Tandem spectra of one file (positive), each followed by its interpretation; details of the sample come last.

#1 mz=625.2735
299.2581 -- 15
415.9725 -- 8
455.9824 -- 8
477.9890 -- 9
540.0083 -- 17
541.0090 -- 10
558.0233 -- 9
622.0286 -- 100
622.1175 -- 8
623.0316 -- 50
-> Best ion formula, uncertain: C24H51O14P2+. A better scan would help confirm this. Much of the strong signal is not assigned to this ion. Observed at 7.5 min.

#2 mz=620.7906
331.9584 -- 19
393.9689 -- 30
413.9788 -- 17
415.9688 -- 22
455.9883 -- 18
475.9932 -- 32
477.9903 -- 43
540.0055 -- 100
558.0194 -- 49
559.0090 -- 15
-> Likely inorganic or metal-containing ion. (p = 0.80). Observed at 3.9 min.

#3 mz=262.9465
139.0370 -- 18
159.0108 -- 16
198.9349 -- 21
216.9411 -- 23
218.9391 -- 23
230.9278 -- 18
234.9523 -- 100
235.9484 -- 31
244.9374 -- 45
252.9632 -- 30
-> Losses from the precursor: CO to 234.9523, CH2O2 to 216.9411. No formula scored well. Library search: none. Observed at 1.7 min.

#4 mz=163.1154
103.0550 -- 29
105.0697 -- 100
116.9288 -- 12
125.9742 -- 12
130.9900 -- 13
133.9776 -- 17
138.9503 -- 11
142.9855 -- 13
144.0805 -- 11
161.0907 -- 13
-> No formula scored well. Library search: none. Observed at 4.3 min.

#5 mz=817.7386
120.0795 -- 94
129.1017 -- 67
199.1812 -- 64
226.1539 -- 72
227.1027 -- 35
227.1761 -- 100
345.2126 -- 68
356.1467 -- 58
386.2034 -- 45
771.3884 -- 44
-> No formula scored well. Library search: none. Observed at 4.0 min.

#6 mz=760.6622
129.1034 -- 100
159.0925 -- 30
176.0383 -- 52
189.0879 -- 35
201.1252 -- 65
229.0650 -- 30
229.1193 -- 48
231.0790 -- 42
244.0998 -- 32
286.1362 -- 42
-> Small ions: 129.1034 C6H13N2O+. No formula scored well. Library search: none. Observed at 6.6 min.

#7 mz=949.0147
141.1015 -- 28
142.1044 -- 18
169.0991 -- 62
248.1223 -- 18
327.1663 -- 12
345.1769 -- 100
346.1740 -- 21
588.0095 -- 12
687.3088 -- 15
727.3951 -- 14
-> No formula scored well. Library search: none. Observed at 3.6 min.

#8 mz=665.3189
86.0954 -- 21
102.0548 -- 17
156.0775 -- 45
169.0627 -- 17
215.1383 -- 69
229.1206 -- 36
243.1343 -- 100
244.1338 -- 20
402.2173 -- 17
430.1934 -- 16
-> Small ions: 102.0548 C4H8NO2+, 86.0954 C5H12N+. Often a marker: 86.0954 (leucine or isoleucine immonium); isomers are possible. No formula scored well. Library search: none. Observed at 3.4 min.

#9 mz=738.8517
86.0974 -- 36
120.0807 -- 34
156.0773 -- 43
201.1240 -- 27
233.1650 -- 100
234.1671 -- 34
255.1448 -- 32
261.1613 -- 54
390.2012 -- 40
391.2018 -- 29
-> Small ions: 120.0807 C8H10N+, 86.0974 C5H12N+. Often a marker: 120.0807 (phenylalanine immonium), 86.0974 (leucine or isoleucine immonium); isomers are possible. No formula scored well. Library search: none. Observed at 3.6 min.

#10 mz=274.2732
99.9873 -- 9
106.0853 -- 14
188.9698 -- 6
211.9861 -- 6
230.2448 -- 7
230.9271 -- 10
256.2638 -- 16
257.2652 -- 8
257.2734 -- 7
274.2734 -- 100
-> Best ion formula, uncertain: C16H36NO2+. Observed at 5.2 min.

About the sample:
Instrument: maXis
Study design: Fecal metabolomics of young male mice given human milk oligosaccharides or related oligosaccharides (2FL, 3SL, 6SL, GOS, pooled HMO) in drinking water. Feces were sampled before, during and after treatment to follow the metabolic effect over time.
Run type: blank
Method: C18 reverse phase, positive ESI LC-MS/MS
